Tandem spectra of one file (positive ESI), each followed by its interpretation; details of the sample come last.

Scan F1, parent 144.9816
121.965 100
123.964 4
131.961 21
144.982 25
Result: Likely inorganic or metal-containing ion. Confidence 0.80. RT = 862 s

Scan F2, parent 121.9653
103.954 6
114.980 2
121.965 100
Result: Likely inorganic or metal-containing ion. This scan alone may not settle the call. Confidence 0.76. RT = 865 s

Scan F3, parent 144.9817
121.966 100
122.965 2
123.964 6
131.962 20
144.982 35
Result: Likely inorganic or metal-containing ion. Confidence 0.80. RT = 870 s

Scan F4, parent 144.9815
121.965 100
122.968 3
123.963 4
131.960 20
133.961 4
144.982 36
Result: Likely inorganic or metal-containing ion. Confidence 0.80. RT = 861 s

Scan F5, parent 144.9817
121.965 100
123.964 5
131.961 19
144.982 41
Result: Likely inorganic or metal-containing ion. Confidence 0.80. RT = 873 s

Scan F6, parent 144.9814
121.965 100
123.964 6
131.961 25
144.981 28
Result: Likely inorganic or metal-containing ion. Confidence 0.80. RT = 863 s

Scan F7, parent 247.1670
124.086 100 C6H10N3+
125.097 7
140.943 4
155.985 5
158.987 5
165.112 18 C8H13N4+ (C4H6N2 lost)
181.974 8
187.969 6
189.111 6 C10H13N4+ (C2H6N2 lost)
206.144 8
224.987 4
230.110 9
247.167 11 C12H19N6+ (precursor)
Result: Composition C12H19N6+; not identified further. This scan alone may not settle the call. Confidence 0.97. RT = 879 s

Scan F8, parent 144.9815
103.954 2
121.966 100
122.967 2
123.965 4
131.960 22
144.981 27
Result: Likely inorganic or metal-containing ion. Confidence 0.80. RT = 860 s

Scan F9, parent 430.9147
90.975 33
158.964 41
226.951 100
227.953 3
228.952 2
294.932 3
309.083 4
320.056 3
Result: Likely inorganic or metal-containing ion. Confidence 0.80. RT = 876 s

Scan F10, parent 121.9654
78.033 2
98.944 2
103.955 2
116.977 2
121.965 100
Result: Likely inorganic or metal-containing ion. This scan alone may not settle the call. Confidence 0.76. RT = 866 s

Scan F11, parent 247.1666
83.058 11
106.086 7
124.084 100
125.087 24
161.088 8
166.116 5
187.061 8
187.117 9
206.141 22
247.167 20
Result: Composition C12H19N6+; not identified further. This scan alone may not settle the call. Much of the strong signal is not assigned to this ion. RT = 874 s

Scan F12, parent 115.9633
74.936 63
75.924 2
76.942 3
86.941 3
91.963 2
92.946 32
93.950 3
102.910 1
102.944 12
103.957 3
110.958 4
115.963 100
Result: Likely inorganic or metal-containing ion. Confidence 0.80. RT = 879 s

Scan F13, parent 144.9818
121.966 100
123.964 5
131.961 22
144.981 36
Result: Likely inorganic or metal-containing ion. Confidence 0.80. RT = 875 s

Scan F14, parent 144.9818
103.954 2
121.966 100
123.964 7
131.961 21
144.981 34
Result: Likely inorganic or metal-containing ion. Confidence 0.80. RT = 868 s

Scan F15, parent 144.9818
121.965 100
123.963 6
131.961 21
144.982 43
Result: Likely inorganic or metal-containing ion. Confidence 0.80. RT = 872 s

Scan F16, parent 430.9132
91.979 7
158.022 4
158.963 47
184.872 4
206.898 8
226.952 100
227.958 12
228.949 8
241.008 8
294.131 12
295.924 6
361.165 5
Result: Likely inorganic or metal-containing ion. Confidence 0.80. RT = 874 s

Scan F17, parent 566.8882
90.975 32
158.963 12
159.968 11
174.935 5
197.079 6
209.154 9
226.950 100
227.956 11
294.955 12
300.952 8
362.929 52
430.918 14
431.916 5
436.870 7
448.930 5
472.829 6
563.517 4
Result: Likely inorganic or metal-containing ion. Confidence 0.80. RT = 876 s

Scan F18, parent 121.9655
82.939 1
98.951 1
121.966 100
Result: Likely inorganic or metal-containing ion. This scan alone may not settle the call. Confidence 0.77. RT = 873 s

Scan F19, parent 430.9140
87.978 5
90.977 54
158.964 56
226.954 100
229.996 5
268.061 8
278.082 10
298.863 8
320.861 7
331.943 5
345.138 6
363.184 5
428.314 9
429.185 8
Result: Likely inorganic or metal-containing ion. Confidence 0.80. RT = 875 s

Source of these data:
MS platform: maXis 4G
Sample: run type: blank
Title: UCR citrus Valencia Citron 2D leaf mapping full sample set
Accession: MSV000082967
